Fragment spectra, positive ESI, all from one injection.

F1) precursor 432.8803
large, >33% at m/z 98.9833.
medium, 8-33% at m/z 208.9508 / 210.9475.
Likely inorganic or metal-containing ion. Estimated probability 0.80. Retention time: 28.2 min.

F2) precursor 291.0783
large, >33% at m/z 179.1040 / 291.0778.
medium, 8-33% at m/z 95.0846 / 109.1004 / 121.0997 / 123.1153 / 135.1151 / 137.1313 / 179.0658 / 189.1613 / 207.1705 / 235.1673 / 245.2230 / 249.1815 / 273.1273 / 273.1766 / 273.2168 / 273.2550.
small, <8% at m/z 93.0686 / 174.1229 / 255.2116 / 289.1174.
Low-mass fragments fit 109.1004 C8H13+, 95.0846 C7H11+. No confident formula. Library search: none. Retention time: 19.9 min.

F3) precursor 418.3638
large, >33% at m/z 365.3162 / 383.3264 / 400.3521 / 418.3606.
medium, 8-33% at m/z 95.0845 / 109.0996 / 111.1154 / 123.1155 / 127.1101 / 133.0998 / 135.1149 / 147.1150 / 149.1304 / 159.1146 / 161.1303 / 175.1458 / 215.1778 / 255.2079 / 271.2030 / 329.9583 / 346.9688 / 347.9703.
Neutral losses: H2O to 400.3521, H2O + NH3 to 383.3264. Candidate ion formulas, none certain: C22H48N3O4+ (score 0.37, explains 34%). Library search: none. Retention time: 24.8 min.

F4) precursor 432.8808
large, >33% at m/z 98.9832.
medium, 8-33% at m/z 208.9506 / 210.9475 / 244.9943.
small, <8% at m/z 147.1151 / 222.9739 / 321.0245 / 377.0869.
Likely inorganic or metal-containing ion. Estimated probability 0.80. Retention time: 19.1 min.

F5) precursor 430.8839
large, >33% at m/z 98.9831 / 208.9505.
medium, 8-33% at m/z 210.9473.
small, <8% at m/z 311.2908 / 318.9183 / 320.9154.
Likely inorganic or metal-containing ion. Estimated probability 0.80. Retention time: 20.4 min.

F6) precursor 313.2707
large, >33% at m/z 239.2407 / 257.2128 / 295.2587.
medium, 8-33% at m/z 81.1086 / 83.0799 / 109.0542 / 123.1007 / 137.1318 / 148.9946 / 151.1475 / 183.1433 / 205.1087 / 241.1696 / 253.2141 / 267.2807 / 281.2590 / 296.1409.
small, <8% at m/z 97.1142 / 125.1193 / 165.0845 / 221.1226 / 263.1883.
No confident formula. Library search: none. Retention time: 25.6 min.

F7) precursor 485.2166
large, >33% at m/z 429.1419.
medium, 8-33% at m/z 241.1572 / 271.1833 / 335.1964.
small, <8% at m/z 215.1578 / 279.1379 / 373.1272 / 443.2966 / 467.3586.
Ion formula probably C25H34NaO8+. This scan alone may not settle the call. Some main peaks are unassigned, so the spectrum may be mixed. Retention time: 22.7 min.

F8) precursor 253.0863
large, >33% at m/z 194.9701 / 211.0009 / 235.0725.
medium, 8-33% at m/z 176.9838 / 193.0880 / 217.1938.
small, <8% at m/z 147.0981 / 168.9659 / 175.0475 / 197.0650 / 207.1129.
Ion formula probably C16H13O3+. Some main peaks are unassigned, so the spectrum may be mixed. Retention time: 28.0 min.

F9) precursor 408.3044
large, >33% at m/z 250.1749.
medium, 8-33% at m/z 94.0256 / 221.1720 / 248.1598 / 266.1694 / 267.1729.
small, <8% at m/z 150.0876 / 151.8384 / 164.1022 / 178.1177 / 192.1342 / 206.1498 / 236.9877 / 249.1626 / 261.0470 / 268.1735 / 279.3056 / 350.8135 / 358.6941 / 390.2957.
Candidate ion formulas, none certain: C23H42N3OS+ (score 0.24, explains 42%). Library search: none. Retention time: 26.8 min.

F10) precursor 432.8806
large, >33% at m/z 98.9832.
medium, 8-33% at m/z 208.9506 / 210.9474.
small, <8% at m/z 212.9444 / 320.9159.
Likely inorganic or metal-containing ion. Estimated probability 0.80. Retention time: 25.8 min.

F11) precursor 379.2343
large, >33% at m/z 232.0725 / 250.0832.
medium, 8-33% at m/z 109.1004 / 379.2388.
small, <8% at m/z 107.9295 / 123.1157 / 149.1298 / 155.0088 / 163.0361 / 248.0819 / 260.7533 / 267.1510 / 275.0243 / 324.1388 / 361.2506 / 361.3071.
Low-mass fragments fit 109.1004 C8H13+. Candidate ion formulas, none certain: C19H31N4O4+ (score 0.09, explains 52%). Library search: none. Retention time: 20.9 min.

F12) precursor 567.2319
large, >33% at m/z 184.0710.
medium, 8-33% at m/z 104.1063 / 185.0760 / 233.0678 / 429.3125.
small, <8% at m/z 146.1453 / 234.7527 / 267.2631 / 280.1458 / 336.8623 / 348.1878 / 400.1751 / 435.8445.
Low-mass fragments fit 104.1063 C5H14NO+. Candidate ion formulas, none certain: C28H36N2NaO9+ (score 0.15, explains 63%). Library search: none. Retention time: 20.9 min.

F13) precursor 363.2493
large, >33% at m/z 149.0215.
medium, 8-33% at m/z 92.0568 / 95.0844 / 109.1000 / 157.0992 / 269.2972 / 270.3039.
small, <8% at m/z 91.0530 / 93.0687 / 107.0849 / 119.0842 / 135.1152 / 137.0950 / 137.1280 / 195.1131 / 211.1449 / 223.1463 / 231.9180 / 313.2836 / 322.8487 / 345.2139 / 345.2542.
Ion formula probably C20H36NaO4+. This scan alone may not settle the call. Estimated probability 0.59. Retention time: 26.5 min.
Assigned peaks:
107.0849 C8H11+
149.0215 C6H6NaO3+
Structure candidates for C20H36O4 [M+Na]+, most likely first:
Bis(2-ethylhexyl), CCCCC(CC)COC(=O)C=CC(=O)OCC(CC)CCCC (0.28)
bis(6-methylheptyl) (Z)-but-2-enedioate, CC(C)CCCCCOC(=O)C=CC(=O)OCCCCCC(C)C (0.09)
2-Butenedioic acid (2Z)-, dioctyl ester, CCCCCCCCOC(=O)C=CC(=O)OCCCCCCCC (0.05)
not listed (0.58)

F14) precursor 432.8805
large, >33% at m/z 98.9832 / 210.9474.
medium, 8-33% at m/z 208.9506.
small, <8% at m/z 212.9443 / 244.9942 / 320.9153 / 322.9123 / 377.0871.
Likely inorganic or metal-containing ion. Estimated probability 0.80. Retention time: 20.6 min.

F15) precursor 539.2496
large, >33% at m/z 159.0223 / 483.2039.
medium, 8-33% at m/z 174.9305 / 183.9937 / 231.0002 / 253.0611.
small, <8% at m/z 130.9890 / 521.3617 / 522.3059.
Ion formula C29H35F3N2NaO3+; adduct and structure open. This scan alone may not settle the call. Retention time: 25.1 min.

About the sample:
Organism or sample type: Homo sapiens
MS platform: LTQ Orbitrap Velos
Study design: Human Calu-3 lung cells were infected with pandemic H1N1 influenza virus (Cal04) or mock-infected, and lipids were profiled over a time course. Five biological replicates per condition and time point were collected.
Extract: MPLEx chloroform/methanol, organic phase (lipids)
Strain: Calu-3
Treatment: pandemic H1N1 influenza virus (Cal04)
Material: cultured lung cells, lipid extract
Time: 36 h
Method: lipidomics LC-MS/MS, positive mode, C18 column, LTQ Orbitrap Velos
Study: Human Calu-3 cell lipidome response to H1N1
